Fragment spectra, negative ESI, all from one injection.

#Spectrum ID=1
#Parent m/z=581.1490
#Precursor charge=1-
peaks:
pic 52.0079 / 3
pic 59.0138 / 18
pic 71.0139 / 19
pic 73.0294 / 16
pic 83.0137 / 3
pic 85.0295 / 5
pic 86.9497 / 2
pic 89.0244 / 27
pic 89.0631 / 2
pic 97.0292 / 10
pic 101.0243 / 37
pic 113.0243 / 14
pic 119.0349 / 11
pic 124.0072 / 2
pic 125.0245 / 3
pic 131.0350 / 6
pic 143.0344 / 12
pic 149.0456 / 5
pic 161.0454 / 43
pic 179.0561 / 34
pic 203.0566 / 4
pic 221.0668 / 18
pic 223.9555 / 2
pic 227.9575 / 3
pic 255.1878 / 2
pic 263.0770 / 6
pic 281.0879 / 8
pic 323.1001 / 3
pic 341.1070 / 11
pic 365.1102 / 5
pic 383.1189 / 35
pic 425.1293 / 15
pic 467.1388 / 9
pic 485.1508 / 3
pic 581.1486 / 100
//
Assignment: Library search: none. Tentative formulas, best first: C20H34ClO17-, score 0.44; C26H29O15-, score 0.20. Elutes at 0.9 min. CE 30.

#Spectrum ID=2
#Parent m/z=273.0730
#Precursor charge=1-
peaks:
pic 61.9882 / 4
pic 71.0138 / 5 C3H3O2-
pic 74.0242 / 4 C2H4NO2-
pic 87.0087 / 7 C3H3O3-
pic 88.0406 / 8 C3H6NO2-
pic 89.0245 / 5 C3H5O3-
pic 94.0298 / 6 C5H4NO-
pic 98.0247 / 58 C4H4NO2-
pic 114.0563 / 6 C5H8NO2-
pic 117.0195 / 9 C4H5O4-
pic 124.0073 / 5
pic 127.0507 / 5 C5H7N2O2-
pic 128.0351 / 25 C5H6NO3-
pic 131.0823 / 5
pic 136.0405 / 4 C7H6NO2-
pic 145.0617 / 21 C5H9N2O3-
pic 146.0457 / 20 C5H8NO4-
pic 173.0933 / 41 C7H13N2O3- loss of C3O4
pic 184.0612 / 26 C8H10NO4- loss of C2H3NO3
pic 211.1095 / 12
pic 213.1248 / 7
pic 227.0676 / 100 C9H11N2O5- loss of CH2O2
pic 228.0712 / 7
pic 229.9580 / 5
pic 239.0672 / 4
pic 255.0987 / 32
//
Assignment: Tentative composition C10H13N2O7-. The spectrum may be mixed. Elutes at 0.9 min. CE 30.

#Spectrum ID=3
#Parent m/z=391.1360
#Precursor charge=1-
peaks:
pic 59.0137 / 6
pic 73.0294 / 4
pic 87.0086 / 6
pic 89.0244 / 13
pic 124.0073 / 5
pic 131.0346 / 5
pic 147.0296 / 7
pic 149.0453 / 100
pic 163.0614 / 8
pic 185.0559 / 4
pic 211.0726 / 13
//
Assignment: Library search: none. Tentative formulas, best first: C15H23N2O10-, score 0.82. If right, neutral C15H24N2O10, [M-H]-. Assuming C15H23N2O10-: fragment formulas: 211.0726 C9H11N2O4-, 185.0559 C7H9N2O4-, 163.0614 C6H11O5-, 149.0453 C5H9O5-, 147.0296 C5H7O5-, 131.0346 C5H7O4-, 89.0244 C3H5O3-, 87.0086 C3H3O3-, 73.0294 C3H5O2-, 59.0137 C2H3O2-. Mass differences fit C6H12O6 to 211.0726. Elutes at 0.9 min. CE 30.

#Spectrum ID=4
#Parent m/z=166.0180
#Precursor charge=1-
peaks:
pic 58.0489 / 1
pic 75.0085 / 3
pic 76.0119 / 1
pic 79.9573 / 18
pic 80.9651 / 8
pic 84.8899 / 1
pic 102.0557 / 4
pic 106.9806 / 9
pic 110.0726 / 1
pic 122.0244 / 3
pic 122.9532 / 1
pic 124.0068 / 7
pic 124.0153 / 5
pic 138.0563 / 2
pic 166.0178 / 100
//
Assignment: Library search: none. Formula: undetermined. Mass differences fit C2H2O to 124.0068. Elutes at 0.9 min. CE 30.

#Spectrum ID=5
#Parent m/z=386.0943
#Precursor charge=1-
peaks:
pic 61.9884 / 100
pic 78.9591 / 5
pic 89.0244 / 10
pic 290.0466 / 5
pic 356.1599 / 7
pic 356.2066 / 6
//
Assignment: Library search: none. Formula: undetermined. Mass differences fit C12H20O10 to 61.9884. Elutes at 1.3 min. CE 30.

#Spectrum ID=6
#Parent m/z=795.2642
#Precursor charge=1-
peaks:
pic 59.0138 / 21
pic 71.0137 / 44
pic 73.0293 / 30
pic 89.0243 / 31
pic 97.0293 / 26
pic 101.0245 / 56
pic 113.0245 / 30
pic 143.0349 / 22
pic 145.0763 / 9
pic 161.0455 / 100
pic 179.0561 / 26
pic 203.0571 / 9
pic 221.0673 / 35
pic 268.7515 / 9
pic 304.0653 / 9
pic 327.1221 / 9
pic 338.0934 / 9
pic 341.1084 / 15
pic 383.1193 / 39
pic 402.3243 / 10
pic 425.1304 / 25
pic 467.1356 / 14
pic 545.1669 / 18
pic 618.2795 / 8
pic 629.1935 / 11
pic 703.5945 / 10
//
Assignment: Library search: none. Formula: undetermined. Elutes at 1.3 min. CE 30.

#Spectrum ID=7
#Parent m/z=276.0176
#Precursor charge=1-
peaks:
pic 102.9487 / 10
pic 103.9200 / 7
pic 130.0873 / 7
pic 186.0222 / 100 C7H8NO3S- loss of C2H2O4
pic 204.0328 / 23 C7H10NO4S- loss of C2O3
pic 230.0119 / 18 C8H8NO5S- loss of CH2O2
pic 232.0277 / 13 C8H10NO5S- loss of CO2
pic 248.0227 / 89 C8H10NO6S- loss of CO
pic 276.0185 / 7 precursor
//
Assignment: Tentative composition C9H10NO7S-. Elutes at 1.5 min. CE 30.

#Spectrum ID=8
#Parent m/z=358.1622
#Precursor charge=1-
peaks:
pic 88.0404 / 7 C3H6NO2-
pic 130.0509 / 25 C5H8NO3-
pic 130.0872 / 100 C6H12NO2-
pic 227.0672 / 12 C9H11N2O5-
//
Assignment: C15H24N3O7-; most likely C15H25N3O7 as [M-H]-. No structure assigned. Elutes at 1.5 min. CE 30.

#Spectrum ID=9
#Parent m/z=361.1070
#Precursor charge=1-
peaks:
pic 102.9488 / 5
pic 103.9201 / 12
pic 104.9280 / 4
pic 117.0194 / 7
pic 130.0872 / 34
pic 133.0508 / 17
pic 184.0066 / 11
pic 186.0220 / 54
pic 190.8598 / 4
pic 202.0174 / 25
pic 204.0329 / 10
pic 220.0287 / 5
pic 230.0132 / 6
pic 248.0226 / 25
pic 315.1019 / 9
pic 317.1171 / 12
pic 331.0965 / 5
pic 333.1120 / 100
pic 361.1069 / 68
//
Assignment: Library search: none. Tentative formulas, best first: C14H21N2O7S-, score 0.51. Assuming C14H21N2O7S-: fragment formulas: 333.1120 C13H21N2O6S-, 331.0965 C13H19N2O6S-, 317.1171 C13H21N2O5S-, 315.1019 C13H19N2O5S-, 248.0226 C8H10NO6S-, 230.0132 C8H8NO5S-, 220.0287 C7H10NO5S-, 204.0329 C7H10NO4S-, 202.0174 C7H8NO4S-, 184.0066 C7H6NO3S-, 133.0508 C5H9O4-, 130.0872 C6H12NO2-, 117.0194 C4H5O4-. Mass differences fit CO to 333.1120, CO2 to 317.1171. Elutes at 1.5 min. CE 30.

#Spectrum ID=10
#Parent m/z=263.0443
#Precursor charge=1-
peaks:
pic 111.0199 / 100 C4H3N2O2-
pic 113.0602 / 24 C6H9O2-
pic 144.1827 / 29
pic 191.0569 / 25
//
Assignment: Tentatively deoxyuridine, O=c1ccn(C2CC(O)C(CO)O2)c(=O)[nH]1 or a related isomer (C9H12N2O5, [M+Cl]-). Elutes at 1.5 min. CE 30.
Possible structures for C9H12N2O5 [M+Cl]- (probability): deoxyuridine, O=c1ccn(C2CC(O)C(CO)O2)c(=O)[nH]1 (41%); not listed (59%)

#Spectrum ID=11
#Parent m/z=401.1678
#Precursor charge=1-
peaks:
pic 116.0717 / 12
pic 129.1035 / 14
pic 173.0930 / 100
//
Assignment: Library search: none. Tentative formulas, best first: C16H25N4O8-, score 0.64. If right, neutral C16H26N4O8, [M-H]-. Assuming C16H25N4O8-: assigned ions: 173.0930 C7H13N2O3-, 129.1035 C6H13N2O-, 116.0717 C5H10NO2-. Elutes at 1.5 min. CE 30.

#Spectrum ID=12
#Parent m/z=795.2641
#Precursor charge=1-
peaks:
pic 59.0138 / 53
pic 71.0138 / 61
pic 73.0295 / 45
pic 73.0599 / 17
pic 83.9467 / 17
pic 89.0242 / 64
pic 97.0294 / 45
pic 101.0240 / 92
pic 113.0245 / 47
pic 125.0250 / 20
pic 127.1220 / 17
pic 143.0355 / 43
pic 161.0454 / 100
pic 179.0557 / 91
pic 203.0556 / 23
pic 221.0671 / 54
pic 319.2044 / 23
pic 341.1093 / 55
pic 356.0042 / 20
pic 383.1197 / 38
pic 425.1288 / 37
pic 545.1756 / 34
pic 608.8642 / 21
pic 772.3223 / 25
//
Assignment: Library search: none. Formula: undetermined. Elutes at 2.6 min. CE 30.

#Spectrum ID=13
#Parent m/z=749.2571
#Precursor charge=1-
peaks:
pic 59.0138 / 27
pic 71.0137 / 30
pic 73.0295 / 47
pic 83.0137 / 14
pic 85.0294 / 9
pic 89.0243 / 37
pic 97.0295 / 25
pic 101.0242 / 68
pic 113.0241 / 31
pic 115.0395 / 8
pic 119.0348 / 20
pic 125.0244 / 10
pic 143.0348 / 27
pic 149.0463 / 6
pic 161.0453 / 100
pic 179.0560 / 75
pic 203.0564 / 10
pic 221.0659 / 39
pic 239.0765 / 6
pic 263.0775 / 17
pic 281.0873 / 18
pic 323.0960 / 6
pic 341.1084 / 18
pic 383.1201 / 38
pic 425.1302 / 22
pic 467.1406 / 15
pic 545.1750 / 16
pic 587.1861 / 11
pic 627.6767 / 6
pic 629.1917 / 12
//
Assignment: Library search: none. Tentative formulas, best first: C38H41N2O14-, score 0.29. Elutes at 2.6 min. CE 30.

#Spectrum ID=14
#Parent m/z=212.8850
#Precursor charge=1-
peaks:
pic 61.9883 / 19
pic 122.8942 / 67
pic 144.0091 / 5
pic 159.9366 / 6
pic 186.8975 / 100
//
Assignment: Likely inorganic or metal-containing ion. The spectrum may be mixed. Elutes at 3.0 min. CE 30.

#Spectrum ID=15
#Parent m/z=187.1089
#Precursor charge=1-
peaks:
pic 61.9882 / 5
pic 73.0406 / 22 C2H5N2O-
pic 130.0872 / 75 C6H12NO2- loss of C2H3NO
pic 141.8680 / 15
pic 143.1188 / 44 C7H15N2O- loss of CO2
pic 159.8787 / 9
pic 187.1087 / 100 precursor
//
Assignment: Tentatively Gly-Leu, CC(C)CC(NC(=O)CN)C(=O)O or a related isomer (C8H16N2O3, [M-H]-). Class: Carboxylic acids and derivatives. Elutes at 3.6 min. CE 30.
Possible structures for C8H16N2O3 [M-H]- (probability): Gly-Leu, CC(C)CC(NC(=O)CN)C(=O)O (60%); Gly-Ile, CCC(C)C(NC(=O)CN)C(=O)O (9%); not listed (31%)

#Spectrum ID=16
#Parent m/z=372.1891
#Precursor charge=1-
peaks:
pic 73.9703 / 2
pic 96.0089 / 8 C4H2NO2-
pic 97.0402 / 3 C4H5N2O-
pic 113.0356 / 32 C4H5N2O2-
pic 127.0511 / 11 C5H7N2O2-
pic 130.0872 / 48 C6H12NO2-
pic 143.1185 / 5 C7H15N2O-
pic 180.0788 / 4
pic 197.1047 / 4 C8H13N4O2-
pic 197.1284 / 12
pic 214.1554 / 3 C10H20N3O2-
pic 224.0680 / 6 C9H10N3O4-
pic 241.0938 / 7 C9H13N4O4-
pic 241.1192 / 11 C11H17N2O4-
pic 258.1455 / 7 C11H20N3O4-
pic 282.8265 / 2
pic 338.1351 / 7
pic 355.1627 / 14 C15H23N4O6- loss of NH3
pic 369.1897 / 3
pic 372.1885 / 100 precursor
//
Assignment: Tentative composition C15H26N5O6-. Elutes at 3.8 min. CE 30.
Possible structures for C15H27N5O6 [M-H]- (probability): Asn-Gln-Ile, CCC(C)C(NC(=O)C(CCC(N)=O)NC(=O)C(N)CC(N)=O)C(=O)O (19%); Asn-Gln-Leu, CC(C)CC(NC(=O)C(CCC(N)=O)NC(=O)C(N)CC(N)=O)C(=O)O (13%); not listed (68%)

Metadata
Acquired on: Thermo Scientific Q Exactive Plus
